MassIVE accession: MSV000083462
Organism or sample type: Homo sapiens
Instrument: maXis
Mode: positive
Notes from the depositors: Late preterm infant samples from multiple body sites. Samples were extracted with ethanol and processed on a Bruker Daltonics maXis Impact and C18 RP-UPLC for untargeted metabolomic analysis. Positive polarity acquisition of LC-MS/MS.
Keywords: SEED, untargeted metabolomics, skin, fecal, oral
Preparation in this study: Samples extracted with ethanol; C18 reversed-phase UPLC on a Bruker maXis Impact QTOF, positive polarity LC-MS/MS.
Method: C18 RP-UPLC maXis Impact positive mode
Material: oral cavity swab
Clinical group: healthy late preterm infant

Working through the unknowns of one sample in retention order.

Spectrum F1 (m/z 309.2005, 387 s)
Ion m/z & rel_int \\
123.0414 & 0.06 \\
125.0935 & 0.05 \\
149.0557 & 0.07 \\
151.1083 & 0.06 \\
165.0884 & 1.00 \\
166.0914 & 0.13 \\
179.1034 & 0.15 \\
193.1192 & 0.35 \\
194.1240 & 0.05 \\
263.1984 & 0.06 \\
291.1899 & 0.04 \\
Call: Formula candidates: C13H29N2O6+, score 0.16. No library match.

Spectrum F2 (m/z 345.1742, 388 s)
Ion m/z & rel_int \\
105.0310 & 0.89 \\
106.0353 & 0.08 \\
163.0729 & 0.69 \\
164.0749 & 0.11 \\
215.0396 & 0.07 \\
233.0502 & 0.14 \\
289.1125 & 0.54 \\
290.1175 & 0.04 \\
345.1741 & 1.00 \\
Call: Tentative composition C20H25O5+. The call may need more than this one scan. Some main peaks are unassigned, so the spectrum may be mixed.

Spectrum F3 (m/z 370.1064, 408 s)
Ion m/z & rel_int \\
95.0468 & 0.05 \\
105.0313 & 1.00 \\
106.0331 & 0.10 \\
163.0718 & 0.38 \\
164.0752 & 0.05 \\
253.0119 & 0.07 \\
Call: Formula candidates: C15H20N3O6S+, score 0.25. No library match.

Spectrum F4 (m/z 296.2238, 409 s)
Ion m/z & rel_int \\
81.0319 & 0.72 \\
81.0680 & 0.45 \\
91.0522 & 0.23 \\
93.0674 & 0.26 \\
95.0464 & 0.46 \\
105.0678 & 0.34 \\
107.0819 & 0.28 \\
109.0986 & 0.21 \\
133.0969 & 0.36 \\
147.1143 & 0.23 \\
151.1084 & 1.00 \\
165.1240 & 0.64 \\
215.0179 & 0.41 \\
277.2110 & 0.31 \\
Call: Tentative composition C17H30NO3+. This scan alone may not settle the call. Some main peaks are unassigned, so the spectrum may be mixed.

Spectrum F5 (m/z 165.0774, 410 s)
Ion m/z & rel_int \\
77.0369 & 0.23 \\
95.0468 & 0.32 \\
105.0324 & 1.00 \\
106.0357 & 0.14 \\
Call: Formula candidates: C7H9N4O+, score 0.84. The first would be C7H8N4O as [M+H]+. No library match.

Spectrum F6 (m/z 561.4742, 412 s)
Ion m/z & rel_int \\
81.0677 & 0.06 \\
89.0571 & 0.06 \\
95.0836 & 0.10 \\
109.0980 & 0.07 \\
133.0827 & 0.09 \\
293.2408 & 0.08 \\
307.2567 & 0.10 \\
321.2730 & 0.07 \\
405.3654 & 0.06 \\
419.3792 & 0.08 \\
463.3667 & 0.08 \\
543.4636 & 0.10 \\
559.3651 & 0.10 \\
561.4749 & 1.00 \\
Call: Neutral losses: H2O to 543.4636. No formula scored well. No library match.

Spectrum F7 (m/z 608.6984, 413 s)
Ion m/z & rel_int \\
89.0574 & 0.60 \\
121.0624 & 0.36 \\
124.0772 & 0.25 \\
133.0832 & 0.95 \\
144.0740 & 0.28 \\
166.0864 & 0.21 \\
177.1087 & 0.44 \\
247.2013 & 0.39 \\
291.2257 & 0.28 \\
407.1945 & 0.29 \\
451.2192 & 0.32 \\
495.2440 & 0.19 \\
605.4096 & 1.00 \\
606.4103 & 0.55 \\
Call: No formula scored well. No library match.

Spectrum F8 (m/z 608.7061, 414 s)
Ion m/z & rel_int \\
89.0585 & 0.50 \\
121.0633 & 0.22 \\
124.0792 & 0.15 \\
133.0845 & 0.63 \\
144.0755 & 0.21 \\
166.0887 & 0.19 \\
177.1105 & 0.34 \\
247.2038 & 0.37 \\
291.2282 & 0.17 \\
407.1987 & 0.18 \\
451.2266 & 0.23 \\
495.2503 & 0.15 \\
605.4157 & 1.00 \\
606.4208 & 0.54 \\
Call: Small ions: 89.0585 C4H9O2+. No formula scored well. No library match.

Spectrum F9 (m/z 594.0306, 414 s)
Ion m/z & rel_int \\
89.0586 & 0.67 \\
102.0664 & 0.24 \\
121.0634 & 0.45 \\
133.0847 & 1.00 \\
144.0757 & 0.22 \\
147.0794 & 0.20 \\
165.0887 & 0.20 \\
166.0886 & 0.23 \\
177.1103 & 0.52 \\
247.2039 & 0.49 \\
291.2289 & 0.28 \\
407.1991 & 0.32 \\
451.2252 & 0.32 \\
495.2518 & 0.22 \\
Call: Small ions: 89.0586 C4H9O2+. No formula scored well. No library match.

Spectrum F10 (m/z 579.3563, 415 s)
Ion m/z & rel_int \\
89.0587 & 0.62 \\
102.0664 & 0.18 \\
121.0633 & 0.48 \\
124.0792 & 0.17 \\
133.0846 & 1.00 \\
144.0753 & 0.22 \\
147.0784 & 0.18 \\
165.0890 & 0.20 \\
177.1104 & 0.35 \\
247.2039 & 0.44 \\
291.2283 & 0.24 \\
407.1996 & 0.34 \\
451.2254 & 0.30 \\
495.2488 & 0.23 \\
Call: Small ions: 89.0587 C4H9O2+. No formula scored well. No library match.

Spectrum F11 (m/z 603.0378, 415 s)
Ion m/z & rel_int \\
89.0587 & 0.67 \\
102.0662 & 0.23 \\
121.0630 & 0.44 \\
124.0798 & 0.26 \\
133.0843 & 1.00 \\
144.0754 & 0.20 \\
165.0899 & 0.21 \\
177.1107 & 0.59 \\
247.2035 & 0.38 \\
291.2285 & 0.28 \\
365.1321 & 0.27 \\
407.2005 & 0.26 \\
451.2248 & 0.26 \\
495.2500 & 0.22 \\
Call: Small ions: 89.0587 C4H9O2+. No formula scored well. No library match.

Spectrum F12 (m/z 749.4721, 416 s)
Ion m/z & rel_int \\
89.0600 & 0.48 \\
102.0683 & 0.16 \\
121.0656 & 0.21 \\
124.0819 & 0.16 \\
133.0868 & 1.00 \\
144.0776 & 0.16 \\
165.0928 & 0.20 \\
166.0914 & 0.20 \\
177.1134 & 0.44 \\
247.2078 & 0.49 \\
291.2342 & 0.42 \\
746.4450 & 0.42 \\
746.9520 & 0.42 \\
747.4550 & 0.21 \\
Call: Small ions: 89.0600 C4H9O2+. No formula scored well. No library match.

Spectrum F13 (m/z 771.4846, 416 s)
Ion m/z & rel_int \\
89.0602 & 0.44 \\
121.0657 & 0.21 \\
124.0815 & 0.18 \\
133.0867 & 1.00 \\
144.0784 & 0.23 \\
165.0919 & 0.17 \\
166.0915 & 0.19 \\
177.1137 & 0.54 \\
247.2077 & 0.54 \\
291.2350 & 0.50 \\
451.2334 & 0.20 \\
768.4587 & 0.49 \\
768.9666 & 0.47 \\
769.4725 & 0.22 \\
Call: Small ions: 89.0602 C4H9O2+. No formula scored well. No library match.

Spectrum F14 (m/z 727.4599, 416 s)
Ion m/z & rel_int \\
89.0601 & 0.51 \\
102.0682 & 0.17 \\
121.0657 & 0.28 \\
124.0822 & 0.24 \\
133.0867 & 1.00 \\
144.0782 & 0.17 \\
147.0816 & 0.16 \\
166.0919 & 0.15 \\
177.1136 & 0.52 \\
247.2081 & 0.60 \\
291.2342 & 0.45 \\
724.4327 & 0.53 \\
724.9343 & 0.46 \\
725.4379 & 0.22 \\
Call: Small ions: 89.0601 C4H9O2+. No formula scored well. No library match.

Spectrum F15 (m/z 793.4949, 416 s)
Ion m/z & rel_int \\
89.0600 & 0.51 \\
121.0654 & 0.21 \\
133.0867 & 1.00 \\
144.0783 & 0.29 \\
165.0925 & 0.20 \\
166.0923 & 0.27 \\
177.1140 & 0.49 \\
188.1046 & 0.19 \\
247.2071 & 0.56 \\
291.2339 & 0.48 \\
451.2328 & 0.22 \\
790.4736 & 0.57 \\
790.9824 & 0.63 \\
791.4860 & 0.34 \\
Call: Small ions: 89.0600 C4H9O2+. No formula scored well. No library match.

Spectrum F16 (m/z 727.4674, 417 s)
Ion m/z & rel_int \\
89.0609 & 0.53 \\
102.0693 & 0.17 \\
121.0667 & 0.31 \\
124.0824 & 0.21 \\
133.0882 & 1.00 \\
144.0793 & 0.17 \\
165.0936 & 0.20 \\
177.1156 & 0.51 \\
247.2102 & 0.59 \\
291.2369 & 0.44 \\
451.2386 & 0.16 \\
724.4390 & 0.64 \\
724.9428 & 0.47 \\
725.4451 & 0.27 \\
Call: Tentative composition C37H68NaO12+. This ion alone may not settle the call.

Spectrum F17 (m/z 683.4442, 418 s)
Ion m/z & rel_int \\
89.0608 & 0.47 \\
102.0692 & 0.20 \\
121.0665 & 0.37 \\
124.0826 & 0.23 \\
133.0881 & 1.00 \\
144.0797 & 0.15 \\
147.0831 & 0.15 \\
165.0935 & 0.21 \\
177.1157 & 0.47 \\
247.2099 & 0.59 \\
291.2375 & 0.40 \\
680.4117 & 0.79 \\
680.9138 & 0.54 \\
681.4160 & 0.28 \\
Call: Small ions: 89.0608 C4H9O2+. No formula scored well. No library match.

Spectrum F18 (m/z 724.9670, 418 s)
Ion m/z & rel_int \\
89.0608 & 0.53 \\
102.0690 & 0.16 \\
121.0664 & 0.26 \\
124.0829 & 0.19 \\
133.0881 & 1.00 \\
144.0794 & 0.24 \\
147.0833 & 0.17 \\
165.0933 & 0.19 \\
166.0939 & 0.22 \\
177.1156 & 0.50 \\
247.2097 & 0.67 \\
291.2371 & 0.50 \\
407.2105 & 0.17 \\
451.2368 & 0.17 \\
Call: Small ions: 89.0608 C4H9O2+. No formula scored well. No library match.

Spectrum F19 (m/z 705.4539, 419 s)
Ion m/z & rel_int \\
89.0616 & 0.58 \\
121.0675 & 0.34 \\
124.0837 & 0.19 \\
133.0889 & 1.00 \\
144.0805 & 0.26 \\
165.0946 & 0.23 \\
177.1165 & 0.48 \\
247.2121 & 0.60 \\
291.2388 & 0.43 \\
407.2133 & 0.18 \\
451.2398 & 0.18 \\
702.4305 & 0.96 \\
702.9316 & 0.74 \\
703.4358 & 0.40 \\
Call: Small ions: 89.0616 C4H9O2+. No formula scored well. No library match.

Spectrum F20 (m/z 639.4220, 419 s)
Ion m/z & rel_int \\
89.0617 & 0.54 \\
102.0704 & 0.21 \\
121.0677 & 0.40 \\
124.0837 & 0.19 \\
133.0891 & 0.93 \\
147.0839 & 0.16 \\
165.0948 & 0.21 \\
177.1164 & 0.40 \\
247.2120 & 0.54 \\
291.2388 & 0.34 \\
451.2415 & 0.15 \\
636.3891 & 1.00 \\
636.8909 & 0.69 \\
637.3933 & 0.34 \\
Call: No formula scored well. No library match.

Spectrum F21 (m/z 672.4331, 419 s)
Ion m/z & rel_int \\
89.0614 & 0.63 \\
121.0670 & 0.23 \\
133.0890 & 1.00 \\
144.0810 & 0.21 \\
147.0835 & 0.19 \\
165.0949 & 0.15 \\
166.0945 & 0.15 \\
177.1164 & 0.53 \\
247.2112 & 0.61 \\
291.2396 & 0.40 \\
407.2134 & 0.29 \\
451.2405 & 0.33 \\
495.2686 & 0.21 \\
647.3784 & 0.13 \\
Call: Small ions: 89.0614 C4H9O2+. No formula scored well. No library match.

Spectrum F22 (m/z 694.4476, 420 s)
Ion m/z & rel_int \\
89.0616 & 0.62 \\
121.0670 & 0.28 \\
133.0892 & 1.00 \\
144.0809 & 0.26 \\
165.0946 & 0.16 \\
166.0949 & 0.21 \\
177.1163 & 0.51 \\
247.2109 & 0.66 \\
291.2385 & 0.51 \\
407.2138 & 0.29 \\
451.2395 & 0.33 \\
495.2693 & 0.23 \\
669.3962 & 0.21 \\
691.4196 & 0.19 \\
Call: Small ions: 89.0616 C4H9O2+. No formula scored well. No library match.

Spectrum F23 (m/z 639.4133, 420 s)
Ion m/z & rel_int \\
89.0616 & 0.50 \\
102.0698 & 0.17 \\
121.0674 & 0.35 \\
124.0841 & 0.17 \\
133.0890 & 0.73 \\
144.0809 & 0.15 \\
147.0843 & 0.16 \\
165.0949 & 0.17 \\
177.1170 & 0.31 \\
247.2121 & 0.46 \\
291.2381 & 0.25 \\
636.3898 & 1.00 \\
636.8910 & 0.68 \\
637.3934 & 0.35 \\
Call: Tentative composition C33H60NaO10+. This scan alone may not settle the call.

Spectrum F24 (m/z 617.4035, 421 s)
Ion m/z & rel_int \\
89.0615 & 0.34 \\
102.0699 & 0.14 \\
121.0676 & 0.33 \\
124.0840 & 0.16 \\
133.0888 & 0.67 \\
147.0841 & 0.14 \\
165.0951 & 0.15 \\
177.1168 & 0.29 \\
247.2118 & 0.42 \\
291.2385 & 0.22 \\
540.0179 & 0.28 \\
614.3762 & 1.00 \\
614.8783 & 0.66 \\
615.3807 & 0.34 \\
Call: Small ions: 89.0615 C4H9O2+. No formula scored well. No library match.

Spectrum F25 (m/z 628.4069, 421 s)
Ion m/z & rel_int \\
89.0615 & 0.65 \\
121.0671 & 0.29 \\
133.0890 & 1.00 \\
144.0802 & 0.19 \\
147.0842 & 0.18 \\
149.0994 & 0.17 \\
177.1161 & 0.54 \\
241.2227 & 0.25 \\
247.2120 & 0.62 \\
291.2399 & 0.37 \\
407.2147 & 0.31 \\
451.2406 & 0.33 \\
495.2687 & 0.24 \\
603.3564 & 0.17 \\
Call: Small ions: 89.0615 C4H9O2+. No formula scored well. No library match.

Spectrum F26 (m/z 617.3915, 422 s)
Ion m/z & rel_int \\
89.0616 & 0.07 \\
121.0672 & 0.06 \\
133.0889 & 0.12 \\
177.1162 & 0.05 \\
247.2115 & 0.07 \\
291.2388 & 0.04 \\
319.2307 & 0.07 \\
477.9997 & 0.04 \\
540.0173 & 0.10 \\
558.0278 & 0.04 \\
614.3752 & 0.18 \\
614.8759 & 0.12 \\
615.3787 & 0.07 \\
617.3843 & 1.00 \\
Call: Small ions: 89.0616 C4H9O2+. No formula scored well. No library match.

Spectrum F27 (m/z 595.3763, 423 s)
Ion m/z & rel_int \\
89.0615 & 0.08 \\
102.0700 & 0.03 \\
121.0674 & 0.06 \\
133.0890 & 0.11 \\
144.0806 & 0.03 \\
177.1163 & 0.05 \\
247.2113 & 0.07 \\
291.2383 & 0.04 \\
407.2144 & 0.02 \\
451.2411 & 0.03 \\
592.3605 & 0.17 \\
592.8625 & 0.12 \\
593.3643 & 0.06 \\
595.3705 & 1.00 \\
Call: Small ions: 89.0615 C4H9O2+. No formula scored well. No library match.

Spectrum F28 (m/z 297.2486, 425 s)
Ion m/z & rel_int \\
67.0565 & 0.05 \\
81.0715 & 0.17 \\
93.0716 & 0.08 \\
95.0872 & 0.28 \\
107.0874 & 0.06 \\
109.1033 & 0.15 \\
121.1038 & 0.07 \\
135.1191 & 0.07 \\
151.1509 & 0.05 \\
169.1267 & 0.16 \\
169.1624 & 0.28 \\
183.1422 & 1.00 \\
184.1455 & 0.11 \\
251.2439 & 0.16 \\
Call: Neutral losses: CH2O2 to 251.2439. Small ions: 95.0872 C7H11+, 93.0716 C7H9+, 81.0715 C6H9+. No formula scored well. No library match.

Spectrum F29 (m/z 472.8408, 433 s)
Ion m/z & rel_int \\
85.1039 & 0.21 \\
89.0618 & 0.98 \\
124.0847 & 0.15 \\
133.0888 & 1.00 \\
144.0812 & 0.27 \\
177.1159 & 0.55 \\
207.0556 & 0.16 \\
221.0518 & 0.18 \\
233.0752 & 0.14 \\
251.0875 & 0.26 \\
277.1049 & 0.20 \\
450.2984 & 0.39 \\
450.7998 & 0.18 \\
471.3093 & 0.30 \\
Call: No formula scored well. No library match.
